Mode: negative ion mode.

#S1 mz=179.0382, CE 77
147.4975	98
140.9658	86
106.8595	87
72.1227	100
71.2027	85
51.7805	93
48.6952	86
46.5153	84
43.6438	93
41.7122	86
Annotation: Tentative composition C6H11O4S-. This scan alone may not settle the call. Much of the strong signal is not assigned to this ion. Retention 581 s.

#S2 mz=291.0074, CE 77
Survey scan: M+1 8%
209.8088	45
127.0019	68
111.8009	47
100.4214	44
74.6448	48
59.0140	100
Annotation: Tentative composition C7H14Cl2N2O4P-. Much of the strong signal is not assigned to this ion. Retention 583 s.

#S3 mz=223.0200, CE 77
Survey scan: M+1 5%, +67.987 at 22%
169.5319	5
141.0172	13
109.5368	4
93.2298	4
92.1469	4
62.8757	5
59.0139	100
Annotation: Reads as salt cluster ion (C6H9O6Na2-). Retention 580 s.

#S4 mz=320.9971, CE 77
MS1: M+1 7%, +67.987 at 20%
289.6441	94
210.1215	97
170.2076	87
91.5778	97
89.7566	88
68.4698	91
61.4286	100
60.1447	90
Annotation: Reads as salt cluster ion (C8H12O8Na2K-). This scan alone may not settle the call. Retention 578 s.

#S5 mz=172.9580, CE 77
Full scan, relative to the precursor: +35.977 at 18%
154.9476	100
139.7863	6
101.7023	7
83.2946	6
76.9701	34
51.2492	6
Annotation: Ion formula C2H5O5S2-; adduct and structure open. This scan alone may not settle the call. Retention 585 s.
Fragment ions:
- m/z 76.9701 CHO2S- loss of CH4O3S
- m/z 154.9476 C2H3O4S2- loss of H2O

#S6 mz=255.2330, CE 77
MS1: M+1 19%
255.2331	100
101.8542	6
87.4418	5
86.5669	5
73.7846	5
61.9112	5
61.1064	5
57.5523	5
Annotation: Tentative composition C16H31O2-. This scan alone may not settle the call. Retention 582 s.

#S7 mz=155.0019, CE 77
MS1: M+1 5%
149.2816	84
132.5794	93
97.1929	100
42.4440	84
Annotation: Tentative composition C3H7O5S-. This scan alone may not settle the call. Much of the strong signal is not assigned to this ion. Retention 579 s.

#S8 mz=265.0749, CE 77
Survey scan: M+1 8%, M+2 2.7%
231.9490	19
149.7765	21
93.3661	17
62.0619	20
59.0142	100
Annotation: Tentative composition C10H17O6S-. This scan alone may not settle the call. Retention 581 s.
Fragment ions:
- m/z 59.0142 C2H3O2-

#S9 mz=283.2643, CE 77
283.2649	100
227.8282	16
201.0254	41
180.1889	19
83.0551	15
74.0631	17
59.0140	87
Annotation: C18H35O2-; most likely C18H36O2 as [M-H]-. No structure assigned. The spectrum may be mixed. Retention 578 s.
Structure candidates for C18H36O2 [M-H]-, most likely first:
- 0.34 Palmityl acetate, CCCCCCCCCCCCCCCCOC(C)=O
- 0.66 other
Fragment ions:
- m/z 59.0140 C2H3O2-
- m/z 283.2649 C18H35O2- precursor

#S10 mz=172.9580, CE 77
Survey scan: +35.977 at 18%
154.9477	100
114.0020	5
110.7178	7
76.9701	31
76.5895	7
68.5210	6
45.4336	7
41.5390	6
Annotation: Ion formula C2H5O5S2-; adduct and structure open. This scan alone may not settle the call. Retention 581 s.
Fragment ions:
- m/z 76.9701 CHO2S- loss of CH4O3S
- m/z 154.9477 C2H3O4S2- loss of H2O

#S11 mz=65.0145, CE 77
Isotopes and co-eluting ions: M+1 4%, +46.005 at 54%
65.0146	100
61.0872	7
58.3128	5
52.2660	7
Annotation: Tentative composition C3HN2-. This scan alone may not settle the call. Retention 582 s.

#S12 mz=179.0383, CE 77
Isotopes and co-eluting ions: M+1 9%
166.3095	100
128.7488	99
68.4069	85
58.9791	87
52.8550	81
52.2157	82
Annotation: Tentative composition C6H11O4S-. This scan alone may not settle the call. Much of the strong signal is not assigned to this ion. Retention 577 s.

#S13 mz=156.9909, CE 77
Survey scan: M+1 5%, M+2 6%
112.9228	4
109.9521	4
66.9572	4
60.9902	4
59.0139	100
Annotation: Mass differences fit H3PO4 to 59.0139. No formula scored well. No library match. Retention 582 s.

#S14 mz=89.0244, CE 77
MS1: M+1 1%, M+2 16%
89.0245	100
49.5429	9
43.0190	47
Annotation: Ion formula C3H5O3-; adduct and structure open. This scan alone may not settle the call. Retention 581 s.
Fragment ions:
- m/z 43.0190 C2H3O- loss of CH2O2
- m/z 89.0245 C3H5O3- precursor

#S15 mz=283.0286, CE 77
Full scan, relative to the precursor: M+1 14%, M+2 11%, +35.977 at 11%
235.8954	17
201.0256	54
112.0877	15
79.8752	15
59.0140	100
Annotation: No formula scored well. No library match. Retention 577 s.

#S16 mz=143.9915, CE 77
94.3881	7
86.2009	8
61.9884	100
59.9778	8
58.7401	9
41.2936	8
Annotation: Reads as salt cluster ion (C2H3NO5Na-). This scan alone may not settle the call. Retention 584 s.

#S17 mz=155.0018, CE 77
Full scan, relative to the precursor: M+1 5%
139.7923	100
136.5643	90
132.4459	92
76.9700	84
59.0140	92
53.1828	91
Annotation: Tentative composition C3H7O5S-. Retention 583 s.

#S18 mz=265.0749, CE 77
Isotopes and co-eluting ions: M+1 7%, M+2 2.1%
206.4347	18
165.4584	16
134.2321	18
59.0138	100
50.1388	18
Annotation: Tentative composition C10H17O6S-. This scan alone may not settle the call. Retention 584 s.
Fragment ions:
- m/z 59.0138 C2H3O2-

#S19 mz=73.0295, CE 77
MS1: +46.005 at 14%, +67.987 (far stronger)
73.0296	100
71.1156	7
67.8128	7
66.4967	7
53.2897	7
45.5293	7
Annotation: Tentative composition C3H5O2-. This scan alone may not settle the call. Retention 583 s.

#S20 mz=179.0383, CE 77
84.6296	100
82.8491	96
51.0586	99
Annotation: Tentative composition C6H11O4S-. This scan alone may not settle the call. Much of the strong signal is not assigned to this ion. Retention 584 s.

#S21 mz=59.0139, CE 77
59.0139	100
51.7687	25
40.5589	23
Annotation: Ion formula C2H3O2-; adduct and structure open. This scan alone may not settle the call. Retention 585 s.

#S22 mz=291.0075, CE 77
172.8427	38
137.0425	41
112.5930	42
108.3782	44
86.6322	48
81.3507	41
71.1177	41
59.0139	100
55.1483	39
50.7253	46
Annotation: C7H14Cl2N2O4P-; most likely C7H15Cl2N2O4P as [M-H]-. No structure assigned. Much of the strong signal is not assigned to this ion. Retention 579 s.

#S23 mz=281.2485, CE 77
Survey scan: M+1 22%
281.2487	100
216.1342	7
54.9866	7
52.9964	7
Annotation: Ion formula C18H33O2-; adduct and structure open. Retention 581 s.

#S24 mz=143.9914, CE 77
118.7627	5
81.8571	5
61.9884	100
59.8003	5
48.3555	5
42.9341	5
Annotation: Reads as salt cluster ion (C2H3NO5Na-). This scan alone may not settle the call. Retention 580 s.

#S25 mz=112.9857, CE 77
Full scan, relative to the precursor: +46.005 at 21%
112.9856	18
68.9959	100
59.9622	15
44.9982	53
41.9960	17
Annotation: Likely Trifluoroacetic acid, O=C(O)C(F)(F)F (C2HF3O2, [M-H]-). Class: Carboxylic acids and derivatives. Retention 578 s.
Structure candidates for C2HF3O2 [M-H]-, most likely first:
- 0.81 Trifluoroacetic acid, O=C(O)C(F)(F)F
- 0.19 other
Fragment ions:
- m/z 68.9959 CF3- loss of CO2
- m/z 112.9856 C2F3O2- precursor

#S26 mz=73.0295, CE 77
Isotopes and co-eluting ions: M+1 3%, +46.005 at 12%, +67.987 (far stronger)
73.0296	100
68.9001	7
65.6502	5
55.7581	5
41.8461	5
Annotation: Tentative composition C3H5O2-. This scan alone may not settle the call. Retention 579 s.

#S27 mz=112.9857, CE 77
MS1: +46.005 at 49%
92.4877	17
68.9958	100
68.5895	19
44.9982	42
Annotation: Likely Trifluoroacetic acid, O=C(O)C(F)(F)F (C2HF3O2, [M-H]-). Class: Carboxylic acids and derivatives. Retention 581 s.
Structure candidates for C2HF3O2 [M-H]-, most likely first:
- 0.81 Trifluoroacetic acid, O=C(O)C(F)(F)F
- 0.19 other
Fragment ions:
- m/z 68.9958 CF3- loss of CO2

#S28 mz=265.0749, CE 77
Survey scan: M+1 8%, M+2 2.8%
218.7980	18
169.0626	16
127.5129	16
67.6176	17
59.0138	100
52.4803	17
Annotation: Tentative composition C10H17O6S-. This scan alone may not settle the call. Retention 578 s.
Fragment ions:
- m/z 59.0138 C2H3O2-

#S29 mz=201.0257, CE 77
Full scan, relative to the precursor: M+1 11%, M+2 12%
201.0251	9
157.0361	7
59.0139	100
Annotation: Formula candidates: C5H13O4S2-, score 0.17. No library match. Retention 577 s.

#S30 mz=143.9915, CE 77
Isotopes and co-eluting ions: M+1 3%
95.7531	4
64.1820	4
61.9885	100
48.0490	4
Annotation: Reads as salt cluster ion (C2H3NO5Na-). This scan alone may not settle the call. Retention 576 s.

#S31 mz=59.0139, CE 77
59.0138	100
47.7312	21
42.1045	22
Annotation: Ion formula C2H3O2-; adduct and structure open. This scan alone may not settle the call. Retention 582 s.

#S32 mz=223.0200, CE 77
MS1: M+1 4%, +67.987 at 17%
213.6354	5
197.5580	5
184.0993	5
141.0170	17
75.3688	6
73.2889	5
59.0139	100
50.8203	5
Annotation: Reads as salt cluster ion (C6H9O6Na2-). This scan alone may not settle the call. Retention 584 s.

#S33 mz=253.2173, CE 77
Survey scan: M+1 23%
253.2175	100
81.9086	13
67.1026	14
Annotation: Ion formula C16H29O2-; adduct and structure open. This scan alone may not settle the call. Retention 583 s.

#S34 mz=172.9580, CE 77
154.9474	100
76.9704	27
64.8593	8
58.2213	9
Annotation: Tentative composition C2H5O5S2-. This scan alone may not settle the call. Retention 577 s.
Fragment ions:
- m/z 76.9704 CHO2S- loss of CH4O3S
- m/z 154.9474 C2H3O4S2- loss of H2O

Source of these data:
Species: Escherichia coli
Instrument: Thermo Orbitrap Exploris 240
Preparation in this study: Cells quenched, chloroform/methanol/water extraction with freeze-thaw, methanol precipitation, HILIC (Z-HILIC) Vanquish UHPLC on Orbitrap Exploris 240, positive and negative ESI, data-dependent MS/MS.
Time: 2 h
Strain: clinical isolate
Material: bacterial cell pellet
Dose: 4x MIC
Project: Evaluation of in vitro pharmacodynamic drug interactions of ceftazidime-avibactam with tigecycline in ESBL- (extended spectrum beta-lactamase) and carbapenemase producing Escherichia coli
